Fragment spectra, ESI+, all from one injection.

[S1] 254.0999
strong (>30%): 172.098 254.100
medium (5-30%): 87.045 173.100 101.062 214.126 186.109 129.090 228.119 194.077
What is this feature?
Tentatively 2-[acetyl(2-acetyloxyethyl)amino]ethyl acetate, CC(=O)OCCN(CCOC(C)=O)C(C)=O (C10H17NO5, [M+Na]+). Likely class: Carboxylic acids and derivatives. This scan alone may not settle the call. Retention time: 8.6 min.
Chance of each structure for C10H17NO5 [M+Na]+: 2-[acetyl(2-acetyloxyethyl)amino]ethyl acetate, CC(=O)OCCN(CCOC(C)=O)C(C)=O, p=54% | not listed, p=46%
Peak assignments: m/z 87.045 C4H7O2+ | m/z 129.090 C7H13O2+ | m/z 172.098 C8H14NO3+ loss of C2H3NaO2 | m/z 254.100 C10H17NNaO5+ (precursor)

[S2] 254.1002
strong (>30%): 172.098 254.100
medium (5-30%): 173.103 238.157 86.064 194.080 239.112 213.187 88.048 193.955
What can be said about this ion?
Ion formula C10H17NNaO5+; adduct and structure open. This scan alone may not settle the call. Retention time: 8.6 min.

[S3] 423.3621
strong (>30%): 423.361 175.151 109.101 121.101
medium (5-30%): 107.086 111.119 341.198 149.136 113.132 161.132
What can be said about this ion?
Ion formula C30H47O+; adduct and structure open. Retention time: 8.7 min.

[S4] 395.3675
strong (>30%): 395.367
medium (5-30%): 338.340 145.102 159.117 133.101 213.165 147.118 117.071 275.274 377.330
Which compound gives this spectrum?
Best ion formula, uncertain: C29H47+. This scan alone may not settle the call. Retention time: 8.8 min.

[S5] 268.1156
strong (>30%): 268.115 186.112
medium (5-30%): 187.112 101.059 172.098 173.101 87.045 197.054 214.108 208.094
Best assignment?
C11H19NNaO5+; most likely C11H19NO5 as [M+Na]+. No structure assigned. This scan alone may not settle the call. Retention time: 8.9 min.
Chance of each structure for C11H19NO5 [M+Na]+: CC(=O)OCCCN(CCOC(C)=O)C(C)=O (in silico), p=8% | CC(=O)OCCN1CCC(O)C1COC(C)=O, p=4% | not listed, p=88%
Peak assignments: m/z 87.045 C4H7O2+ | m/z 101.059 C5H9O2+ | m/z 172.098 C8H14NO3+ loss of C3H5NaO2 | m/z 186.112 C9H16NO3+ loss of C2H3NaO2 | m/z 208.094 C9H15NNaO3+ loss of C2H4O2 | m/z 214.108 C10H16NO4+ loss of CH3NaO | m/z 268.115 C11H19NNaO5+ (precursor)

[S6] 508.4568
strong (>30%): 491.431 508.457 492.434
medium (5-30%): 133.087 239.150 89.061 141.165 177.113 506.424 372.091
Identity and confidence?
Best ion formula, uncertain: C28H62NO6+. This ion alone may not settle the call. Retention time: 8.9 min.
Peak assignments: m/z 141.165 C10H21+ | m/z 239.150 C10H23O6+ | m/z 491.431 C28H59O6+ loss of NH3 | m/z 508.457 C28H62NO6+ (precursor)

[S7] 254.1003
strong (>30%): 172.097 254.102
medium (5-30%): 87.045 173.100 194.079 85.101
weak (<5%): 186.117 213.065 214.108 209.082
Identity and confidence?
Tentatively 2-[acetyl(2-acetyloxyethyl)amino]ethyl acetate, CC(=O)OCCN(CCOC(C)=O)C(C)=O (C10H17NO5, [M+Na]+). Retention time: 8.9 min.
Chance of each structure for C10H17NO5 [M+Na]+: 2-[acetyl(2-acetyloxyethyl)amino]ethyl acetate, CC(=O)OCCN(CCOC(C)=O)C(C)=O, p=62% | not listed, p=38%
Peak assignments: m/z 85.101 C6H13+ | m/z 87.045 C4H7O2+ | m/z 172.097 C8H14NO3+ loss of C2H3NaO2 | m/z 194.079 C8H13NNaO3+ loss of C2H4O2 | m/z 254.102 C10H17NNaO5+ (precursor)

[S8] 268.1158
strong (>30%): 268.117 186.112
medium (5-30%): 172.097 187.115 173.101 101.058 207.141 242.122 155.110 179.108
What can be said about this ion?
Best ion formula, uncertain: C11H19NNaO5+. This scan alone may not settle the call. Retention time: 8.9 min.

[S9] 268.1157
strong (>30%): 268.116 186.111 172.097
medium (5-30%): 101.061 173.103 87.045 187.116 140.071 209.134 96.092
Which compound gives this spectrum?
Best ion formula, uncertain: C11H19NNaO5+. This scan alone may not settle the call. Retention time: 8.9 min.
Chance of each structure for C11H19NO5 [M+Na]+: CC(=O)OCCCN(CCOC(C)=O)C(C)=O (in silico), p=8% | 2-(2-propanoyloxypropanoylamino)ethyl propanoate, CCC(=O)OCCNC(=O)C(C)OC(=O)CC, p=4% | CC(=O)OCCN1CCC(O)C1COC(C)=O, p=3% | not listed, p=85%
Peak assignments: m/z 87.045 C4H7O2+ | m/z 140.071 C7H10NO2+ | m/z 172.097 C8H14NO3+ loss of C3H5NaO2 | m/z 186.111 C7H17NNaO3+ loss of C4H2O2 | m/z 268.116 C11H19NNaO5+ (precursor)

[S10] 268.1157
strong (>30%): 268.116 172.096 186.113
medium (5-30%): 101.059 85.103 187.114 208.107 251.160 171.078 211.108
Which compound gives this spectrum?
Best ion formula, uncertain: C11H19NNaO5+. This scan alone may not settle the call. Retention time: 9.0 min.
Chance of each structure for C11H19NO5 [M+Na]+: CC(=O)OCCCN(CCOC(C)=O)C(C)=O (in silico), p=8% | 2-(2-propanoyloxypropanoylamino)ethyl propanoate, CCC(=O)OCCNC(=O)C(C)OC(=O)CC, p=4% | CC(=O)OCCN1CCC(O)C1COC(C)=O, p=3% | not listed, p=85%
Peak assignments: m/z 172.096 C8H14NO3+ loss of C3H5NaO2 | m/z 186.113 C9H16NO3+ loss of C2H3NaO2 | m/z 268.116 C11H19NNaO5+ (precursor)

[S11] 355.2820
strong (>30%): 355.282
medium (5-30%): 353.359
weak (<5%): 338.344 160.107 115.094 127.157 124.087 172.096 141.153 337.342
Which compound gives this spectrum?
Low-mass fragments fit 124.087 C6H10N3+. No formula scored well. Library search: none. Retention time: 9.0 min.

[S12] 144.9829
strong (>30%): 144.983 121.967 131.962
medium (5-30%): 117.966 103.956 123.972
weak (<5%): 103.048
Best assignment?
Likely inorganic or metal-containing ion. Retention time: 9.0 min.

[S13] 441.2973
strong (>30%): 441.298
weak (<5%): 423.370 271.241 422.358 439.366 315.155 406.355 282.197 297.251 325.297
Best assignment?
Best ion formula, uncertain: C26H42NaO4+. This scan alone may not settle the call. Retention time: 9.0 min.

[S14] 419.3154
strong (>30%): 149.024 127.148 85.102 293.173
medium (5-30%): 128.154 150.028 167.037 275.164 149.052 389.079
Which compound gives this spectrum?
C26H43O4+; most likely C26H42O4 as [M+H]+. No structure assigned. Retention time: 9.1 min.

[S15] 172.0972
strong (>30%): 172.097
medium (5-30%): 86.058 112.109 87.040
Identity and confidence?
Best ion formula, uncertain: C8H14NO3+. Retention time: 9.1 min.

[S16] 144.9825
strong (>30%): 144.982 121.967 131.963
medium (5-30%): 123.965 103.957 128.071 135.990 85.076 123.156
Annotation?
Likely inorganic or metal-containing ion. Retention time: 9.1 min.

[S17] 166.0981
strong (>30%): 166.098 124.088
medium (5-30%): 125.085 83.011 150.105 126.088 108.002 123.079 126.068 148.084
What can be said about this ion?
C8H12N3O+; most likely C8H11N3O as [M+H]+. No structure assigned. This scan alone may not settle the call. Retention time: 9.1 min.
Chance of each structure for C8H11N3O [M+H]+: N-(2,5-dimethylpyrimidin-4-yl)acetamide, CC(=O)Nc1nc(C)ncc1C (in silico), p=7% | CC(=O)Nc1cnc(C)nc1C (in silico), p=3% | CC(=O)Nc1nc(C)cnc1C (in silico), p=3% | not listed, p=87%
Peak assignments: m/z 123.079 C6H9N3+• | m/z 124.088 C6H10N3+ loss of C2H2O | m/z 166.098 C8H12N3O+ (precursor)

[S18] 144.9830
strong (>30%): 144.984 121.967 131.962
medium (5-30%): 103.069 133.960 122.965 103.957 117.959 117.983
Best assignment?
Likely inorganic or metal-containing ion. Retention time: 9.1 min.

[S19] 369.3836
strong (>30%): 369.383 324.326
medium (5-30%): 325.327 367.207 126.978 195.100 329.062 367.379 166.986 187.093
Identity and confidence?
Best ion formula, uncertain: C23H49N2O+. Retention time: 9.1 min.

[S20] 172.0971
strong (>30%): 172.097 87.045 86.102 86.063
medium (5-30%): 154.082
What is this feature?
Ion formula C8H14NO3+; adduct and structure open. Retention time: 9.2 min.

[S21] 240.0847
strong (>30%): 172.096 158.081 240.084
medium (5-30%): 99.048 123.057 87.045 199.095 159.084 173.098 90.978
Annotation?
Best ion formula, uncertain: C9H15NNaO5+. This ion alone may not settle the call. Retention time: 9.2 min.
Peak assignments: m/z 90.978 C3NaO2+ | m/z 158.081 C7H12NO3+ loss of C2H3NaO2 | m/z 172.096 C8H14NO3+ loss of CHNaO2 | m/z 240.084 C9H15NNaO5+ (precursor)

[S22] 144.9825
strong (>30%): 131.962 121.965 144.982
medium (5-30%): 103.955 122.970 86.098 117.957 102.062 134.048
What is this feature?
Best ion formula, uncertain: C5H2N2NaS+. This scan alone may not settle the call. Some main peaks are unassigned, so the spectrum may be mixed. Retention time: 9.3 min.

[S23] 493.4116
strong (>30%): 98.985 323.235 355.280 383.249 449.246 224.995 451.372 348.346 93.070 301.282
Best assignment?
Low-mass fragments fit 93.070 C7H9+. No formula scored well. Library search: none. Retention time: 9.3 min.

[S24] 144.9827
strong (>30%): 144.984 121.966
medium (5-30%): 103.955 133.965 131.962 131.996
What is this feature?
Reads as iron adduct ion (FeC3H7NO2+). Retention time: 9.3 min.

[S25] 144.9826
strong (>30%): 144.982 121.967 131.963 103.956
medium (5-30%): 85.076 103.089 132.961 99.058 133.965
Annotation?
Likely inorganic or metal-containing ion. Retention time: 9.3 min.

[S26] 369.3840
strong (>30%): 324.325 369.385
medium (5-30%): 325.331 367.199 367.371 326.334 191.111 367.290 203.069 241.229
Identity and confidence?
C23H49N2O+; most likely C23H48N2O as [M+H]+. No structure assigned. Retention time: 9.4 min.
Chance of each structure for C23H48N2O [M+H]+: Stearamidopropyl dimethylamine, CCCCCCCCCCCCCCCCCC(=O)NCCCN(C)C, p=31% | N-[3-(dimethylamino)propyl]-16-methylheptadecanamide, CC(C)CCCCCCCCCCCCCCC(=O)NCCCN(C)C, p=15% | N-[1-(dimethylamino)propan-2-yl]octadecanamide, CCCCCCCCCCCCCCCCCC(=O)NC(C)CN(C)C, p=3% | not listed, p=51%
Peak assignments: m/z 241.229 C14H29N2O+ | m/z 324.325 C21H42NO+ loss of C2H7N | m/z 369.385 C23H49N2O+ (precursor)

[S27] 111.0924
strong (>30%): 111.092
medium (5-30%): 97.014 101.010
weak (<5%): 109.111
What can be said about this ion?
Best ion formula, uncertain: C6H11N2+. This scan alone may not settle the call. Retention time: 9.4 min.

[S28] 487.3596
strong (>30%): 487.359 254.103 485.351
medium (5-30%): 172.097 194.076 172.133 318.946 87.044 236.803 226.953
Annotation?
Low-mass fragments fit 172.097 C8H14NO3+, 87.044 C4H7O2+. No formula scored well. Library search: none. Retention time: 9.4 min.

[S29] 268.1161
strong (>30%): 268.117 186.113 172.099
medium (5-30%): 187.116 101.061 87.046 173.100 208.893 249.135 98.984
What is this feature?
Best ion formula, uncertain: C11H19NNaO5+. This scan alone may not settle the call. Retention time: 9.5 min.

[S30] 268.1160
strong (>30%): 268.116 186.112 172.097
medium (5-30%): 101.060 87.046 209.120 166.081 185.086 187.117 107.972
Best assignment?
C11H19NNaO5+; most likely C11H19NO5 as [M+Na]+. No structure assigned. This scan alone may not settle the call. Retention time: 9.5 min.
Chance of each structure for C11H19NO5 [M+Na]+: CC(=O)OCCCN(CCOC(C)=O)C(C)=O (in silico), p=8% | 2-(2-propanoyloxypropanoylamino)ethyl propanoate, CCC(=O)OCCNC(=O)C(C)OC(=O)CC, p=3% | not listed, p=89%
Peak assignments: m/z 101.060 C5H9O2+ | m/z 172.097 C8H14NO3+ loss of C3H5NaO2 | m/z 186.112 C9H16NO3+ loss of C2H3NaO2 | m/z 268.116 C11H19NNaO5+ (precursor)

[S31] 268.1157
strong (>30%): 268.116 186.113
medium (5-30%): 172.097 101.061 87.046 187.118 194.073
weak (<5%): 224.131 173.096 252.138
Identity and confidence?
C11H19NNaO5+; most likely C11H19NO5 as [M+Na]+. No structure assigned. This scan alone may not settle the call. Retention time: 9.5 min.
Peak assignments: m/z 101.061 C5H9O2+ | m/z 172.097 C8H14NO3+ loss of C3H5NaO2 | m/z 186.113 C9H16NO3+ loss of C2H3NaO2 | m/z 268.116 C11H19NNaO5+ (precursor)

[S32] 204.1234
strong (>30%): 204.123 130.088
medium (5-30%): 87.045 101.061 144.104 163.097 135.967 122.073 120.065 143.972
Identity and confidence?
Best ion formula, uncertain: C9H18NO4+. Retention time: 9.6 min.

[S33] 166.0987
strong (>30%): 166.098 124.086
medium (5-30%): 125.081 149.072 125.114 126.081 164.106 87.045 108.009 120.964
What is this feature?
Best ion formula, uncertain: C8H12N3O+. This scan alone may not settle the call. Retention time: 9.6 min.

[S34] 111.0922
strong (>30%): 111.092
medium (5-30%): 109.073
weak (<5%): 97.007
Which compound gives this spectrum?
Best ion formula, uncertain: C6H11N2+. This scan alone may not settle the call. Retention time: 9.6 min.

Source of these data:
Species: Homo sapiens
MS platform: maXis
Study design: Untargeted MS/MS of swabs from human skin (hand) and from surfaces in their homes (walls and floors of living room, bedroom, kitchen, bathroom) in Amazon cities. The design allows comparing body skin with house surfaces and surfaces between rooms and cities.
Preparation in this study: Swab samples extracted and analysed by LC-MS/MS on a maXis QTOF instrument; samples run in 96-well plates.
Material: skin of right hand
Project: Amazon skin and environmental samples
